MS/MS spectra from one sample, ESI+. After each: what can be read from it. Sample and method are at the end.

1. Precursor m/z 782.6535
top (over 60%): m/z 782.646 [C46H88NO8+ precursor]
mid (5 to 25%): m/z 264.268 [C18H34N+], 602.584 [C40H76NO2+], 620.594 [C40H78NO3+]
low (up to 5%): m/z 184.073, 252.268 [C17H34N+], 523.467, 590.588 [C39H76NO2+], 604.597, 723.491
Interpretation: Tentatively the lipid HexCer 40:2;O2 (C46H87NO8, [M+H]+). Estimated probability 0.54. Retention 10.1 min.

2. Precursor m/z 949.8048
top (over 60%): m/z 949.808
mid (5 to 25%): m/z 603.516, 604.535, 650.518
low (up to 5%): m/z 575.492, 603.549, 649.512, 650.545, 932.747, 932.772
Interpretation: Best ion formula, uncertain: C61H106NO6+. Class: Glycerolipids. The selected precursor is its M+1 isotope peak. Estimated probability 0.90. Retention 10.4 min.

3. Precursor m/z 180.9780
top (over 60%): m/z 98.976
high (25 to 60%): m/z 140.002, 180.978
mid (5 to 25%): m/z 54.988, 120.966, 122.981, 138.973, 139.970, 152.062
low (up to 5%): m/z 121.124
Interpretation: Reads as inorganic or metal-containing ion. Estimated probability 0.80. Retention 16.8 min.

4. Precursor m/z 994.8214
top (over 60%): m/z 308.293 [C20H38NO+], 994.809 [C59H113NO8P+ precursor]
high (25 to 60%): m/z 310.309 [C20H40NO+], 589.550
mid (5 to 25%): m/z 587.534, 726.537, 728.551
low (up to 5%): m/z 307.301 [C21H39O+]
Interpretation: C59H113NO8P+; most likely C59H112NO8P as [M+H]+. No structure assigned. Estimated probability 0.86. Retention 8.9 min.
Chance of each structure for C59H112NO8P [M+H]+: CCCCCCCCC=CCCCCCCCCOCC(COP(=O)(O)OCCNC(=O)CCCCCCCC=CCCCCCCCC)OC(=O)CCCCCCCC=CCCCCCCCC: 0.30 | not listed: 0.70

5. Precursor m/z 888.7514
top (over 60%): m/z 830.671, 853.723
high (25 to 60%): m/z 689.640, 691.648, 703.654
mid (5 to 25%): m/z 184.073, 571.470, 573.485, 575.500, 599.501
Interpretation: Best ion formula, uncertain: C55H100NO7+. The selected precursor is its M+2 isotope peak. Retention 9.0 min.

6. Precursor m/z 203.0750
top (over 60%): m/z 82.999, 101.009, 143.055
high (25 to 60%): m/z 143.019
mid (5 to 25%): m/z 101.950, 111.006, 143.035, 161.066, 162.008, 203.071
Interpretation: Losses from the precursor: C2H2O to 161.066, C2H4O2 to 143.055. Retention 17.7 min.

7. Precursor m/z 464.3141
top (over 60%): m/z 464.312 [C23H47NO6P+ precursor]
high (25 to 60%): m/z 292.301 [C20H38N+], 310.311 [C20H40NO+]
mid (5 to 25%): m/z 390.277 [C20H41NO4P+ loss of C3H6O2], 446.303 [C23H45NO5P+ loss of H2O]
low (up to 5%): m/z 447.111
Interpretation: Likely the lipid LPE O-18:2 (C23H46NO6P, [M+H]+). Estimated probability 0.80. Retention 9.0 min.

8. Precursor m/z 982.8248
top (over 60%): m/z 964.811 [C58H110NO9+ loss of H2O]
high (25 to 60%): m/z 788.611, 924.729, 982.812
mid (5 to 25%): m/z 264.269 [C18H34N+], 546.524 [C36H68NO2+], 564.529
low (up to 5%): m/z 184.073, 574.553 [C38H72NO2+], 872.709
Interpretation: C58H112NO10+; most likely C58H111NO10 as [M+H]+. No structure assigned. This scan alone may not settle the call. Estimated probability 0.81. Retention 9.3 min.
Chance of each structure for C58H111NO10 [M+H]+: CCCCCCCCCCCCCC=CC(O)C(COC1OC(CO)C(O)C(O)C1OC(=O)CCCCCCCCCCCCCCC)NC(=O)C(O)CCCCCCCCCCCCCCCC: 0.17 | not listed: 0.83

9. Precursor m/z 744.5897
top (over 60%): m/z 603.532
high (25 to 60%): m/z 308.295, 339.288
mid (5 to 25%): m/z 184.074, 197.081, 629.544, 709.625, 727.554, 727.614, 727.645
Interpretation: Candidate ion formulas, none certain: C42H83NO7P+ (79% of fragment height). Retention 9.0 min.

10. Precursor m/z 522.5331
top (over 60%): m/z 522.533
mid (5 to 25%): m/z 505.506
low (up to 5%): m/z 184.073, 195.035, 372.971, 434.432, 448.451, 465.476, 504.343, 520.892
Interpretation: Candidate ion formulas, none certain: C33H68N3O+ (52% of fragment height). If right, neutral C33H67N3O, [M+H]+. Under C33H68N3O+: fragment formulas: 505.506 C33H65N2O+, 465.476 C30H61N2O+, 448.451 C30H58NO+. Retention 12.4 min.

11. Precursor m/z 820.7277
top (over 60%): m/z 820.734 [C51H98NO6+ precursor]
high (25 to 60%): m/z 549.485 [C35H65O4+]
mid (5 to 25%): m/z 521.455 [C33H61O4+], 523.463, 547.469 [C35H63O4+], 575.500 [C37H67O4+], 762.577
low (up to 5%): m/z 393.034, 577.523 [C37H69O4+], 603.536 [C39H71O4+]
Interpretation: Best ion formula, uncertain: C51H98NO6+. This scan alone may not settle the call. Estimated probability 0.55. Retention 11.5 min.

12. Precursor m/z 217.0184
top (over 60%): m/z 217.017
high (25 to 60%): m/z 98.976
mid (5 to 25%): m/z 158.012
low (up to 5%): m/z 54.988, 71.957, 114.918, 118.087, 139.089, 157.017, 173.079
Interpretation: Likely iron adduct ion: FeC10H11NO+. Estimated probability 0.55. Retention 19.8 min.

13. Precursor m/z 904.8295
top (over 60%): m/z 904.816
mid (5 to 25%): m/z 603.524, 604.526 [C38H70NO4+], 605.536
low (up to 5%): m/z 100.114, 184.074, 602.517, 606.541, 607.549, 887.793
Interpretation: The ion is C57H110NO6+. This scan alone may not settle the call. Estimated probability 0.93. Retention 10.4 min.

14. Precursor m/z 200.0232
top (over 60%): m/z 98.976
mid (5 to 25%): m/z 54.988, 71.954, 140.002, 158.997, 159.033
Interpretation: Likely calcium adduct ion: CaC6H10NO4+. Estimated probability 0.80. Retention 19.8 min.

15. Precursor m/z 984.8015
top (over 60%): m/z 984.800
mid (5 to 25%): m/z 285.242, 313.273, 523.471, 549.486
low (up to 5%): m/z 311.257, 401.287, 427.303, 541.482, 551.504
Interpretation: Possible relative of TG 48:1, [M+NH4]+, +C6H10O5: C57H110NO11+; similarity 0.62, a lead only. Retention 9.4 min.

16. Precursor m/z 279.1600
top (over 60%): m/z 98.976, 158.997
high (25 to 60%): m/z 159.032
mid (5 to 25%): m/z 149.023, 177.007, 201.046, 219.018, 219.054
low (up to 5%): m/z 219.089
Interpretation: Likely calcium adduct ion: CaC10H27N2O4+. Estimated probability 0.73. Retention 18.6 min.

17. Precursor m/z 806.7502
top (over 60%): m/z 535.505 [C35H67O3+]
high (25 to 60%): m/z 509.490 [C33H65O3+], 561.520 [C37H69O3+], 806.755 [C51H100NO5+ precursor]
mid (5 to 25%): m/z 507.470, 533.491 [C35H65O3+], 547.467, 563.537 [C37H71O3+], 789.727 [C51H97O5+ loss of NH3]
low (up to 5%): m/z 521.449
Interpretation: Best ion formula, uncertain: C51H100NO5+. Retention 10.6 min.

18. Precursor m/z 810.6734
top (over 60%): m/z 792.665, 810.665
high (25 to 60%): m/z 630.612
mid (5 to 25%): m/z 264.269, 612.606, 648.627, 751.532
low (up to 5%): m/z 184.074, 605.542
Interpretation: Losses from the precursor: H2O to 792.665, C6H12O6 to 630.612. Retention 9.7 min.

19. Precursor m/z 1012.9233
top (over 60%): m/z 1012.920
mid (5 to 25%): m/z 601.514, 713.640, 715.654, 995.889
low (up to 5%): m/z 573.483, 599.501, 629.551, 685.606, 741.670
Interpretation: The ion is C65H122NO6+. Retention 11.4 min.

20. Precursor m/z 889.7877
top (over 60%): m/z 889.790 [C55H105N2O6+ precursor]
high (25 to 60%): m/z 704.659 [C45H86NO4+]
mid (5 to 25%): m/z 59.063, 853.567
low (up to 5%): m/z 605.542 [C34H73N2O6+], 690.646, 742.474, 782.571, 802.538, 829.502
Interpretation: Best ion formula, uncertain: C55H105N2O6+. This ion alone may not settle the call. Estimated probability 0.56. Retention 14.7 min.

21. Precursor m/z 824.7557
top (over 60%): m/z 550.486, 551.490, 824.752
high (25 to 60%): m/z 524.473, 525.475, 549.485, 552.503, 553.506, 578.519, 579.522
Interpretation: Best ion formula, uncertain: C51H100NO6+. The selected precursor is its M+2 isotope peak. Estimated probability 0.72. Retention 10.3 min.

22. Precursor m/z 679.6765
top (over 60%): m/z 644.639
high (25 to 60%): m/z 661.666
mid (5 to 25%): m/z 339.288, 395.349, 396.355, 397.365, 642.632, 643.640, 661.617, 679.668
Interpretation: Reads as inorganic or metal-containing ion. Estimated probability 0.80. Retention 9.3 min.

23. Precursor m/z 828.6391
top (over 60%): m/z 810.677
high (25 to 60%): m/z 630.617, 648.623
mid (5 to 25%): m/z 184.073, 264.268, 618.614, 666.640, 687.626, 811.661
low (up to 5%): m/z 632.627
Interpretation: The ion is C47H91NO8P+. Retention 9.5 min.

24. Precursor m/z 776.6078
top (over 60%): m/z 661.610
mid (5 to 25%): m/z 591.535 [C38H71O4+]
Interpretation: Best ion formula, uncertain: C43H87NO8P+. Estimated probability 0.73. Retention 12.6 min.

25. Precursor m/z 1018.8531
top (over 60%): m/z 1018.859 [C62H116NO9+ precursor]
mid (5 to 25%): m/z 574.552 [C38H72NO2+], 1000.847 [C62H114NO8+ loss of H2O]
low (up to 5%): m/z 262.251 [C18H32N+], 264.268 [C18H34N+], 562.551, 576.568 [C38H74NO2+], 592.563 [C38H74NO3+], 600.567, 602.580
Interpretation: C62H116NO9+; most likely C62H115NO9 as [M+H]+. No structure assigned. Estimated probability 0.85. Retention 9.5 min.
Chance of each structure for C62H115NO9 [M+H]+: CCCCCCC=CCCCCCCCCCC(=O)OC1C(OCC(NC(=O)CCCCCCCCCC=CCCCCCCCC)C(O)C=CCCCCCCCCCCCCC)OC(CO)C(O)C1O (in silico): 0.16 | CCCCCCCCC=CCCCCCCCCCC(=O)NC(COC1OC(COC(=O)CCCCCCCC=CCCCCCCCC)C(O)C(O)C1O)C(O)C=CCCCCCCCCCCCCC (in silico): 0.04 | not listed: 0.80

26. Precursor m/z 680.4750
top (over 60%): m/z 663.450 [C42H64O4P+ loss of NH3]
high (25 to 60%): m/z 607.391 [C38H56O4P+ loss of C4H11N]
mid (5 to 25%): m/z 495.265 [C30H40O4P+], 551.326 [C34H48O4P+], 680.477 [C42H67NO4P+ precursor]
low (up to 5%): m/z 439.204 [C26H32O4P+]
Interpretation: [M+NH4]+ of C42H63O4P, probably Tris(2,4-di-tert-butylphenyl)phosphate, CC(C)(C)c1ccc(OP(=O)(Oc2ccc(C(C)(C)C)cc2C(C)(C)C)Oc2ccc(C(C)(C)C)cc2C(C)(C)C)c(C(C)(C)C)c1. Estimated probability 0.73. Retention 14.0 min.
Chance of each structure for C42H63O4P [M+NH4]+: Tris(2,4-di-tert-butylphenyl)phosphate, CC(C)(C)c1ccc(OP(=O)(Oc2ccc(C(C)(C)C)cc2C(C)(C)C)Oc2ccc(C(C)(C)C)cc2C(C)(C)C)c(C(C)(C)C)c1: 0.73 | tris(3,5-ditert-butylphenyl) phosphate, CC(C)(C)c1cc(OP(=O)(Oc2cc(C(C)(C)C)cc(C(C)(C)C)c2)Oc2cc(C(C)(C)C)cc(C(C)(C)C)c2)cc(C(C)(C)C)c1: 0.04 | not listed: 0.23

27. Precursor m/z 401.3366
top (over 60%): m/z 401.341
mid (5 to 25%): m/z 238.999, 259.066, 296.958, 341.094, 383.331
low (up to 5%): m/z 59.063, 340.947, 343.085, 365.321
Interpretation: Best ion formula, uncertain: C27H45O2+. This scan alone may not settle the call. Retention 14.4 min.

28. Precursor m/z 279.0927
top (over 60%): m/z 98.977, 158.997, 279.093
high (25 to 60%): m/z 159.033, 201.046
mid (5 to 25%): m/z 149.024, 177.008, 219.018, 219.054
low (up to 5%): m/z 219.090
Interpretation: The ion is C18H16OP+. Some main peaks are unassigned, so the spectrum may be mixed. Retention 19.6 min.

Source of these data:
Sample origin: Mus musculus
Study design: Male mice of three strains (BKS, BL6, BTBR) with wild-type or db/+ or ob/+ genotypes were fed a control diet or a 54% lard high-fat diet for about 32 weeks. Lipidomics of sciatic nerve was used to find lipid changes linked to diet-induced peripheral neuropathy.
Time: 36 weeks of age
Treatment: control diet
Genotype: wild type
Material: sciatic nerve
Strain: BKS (C57BLKS/J)
Method: QTOF positive mode
Data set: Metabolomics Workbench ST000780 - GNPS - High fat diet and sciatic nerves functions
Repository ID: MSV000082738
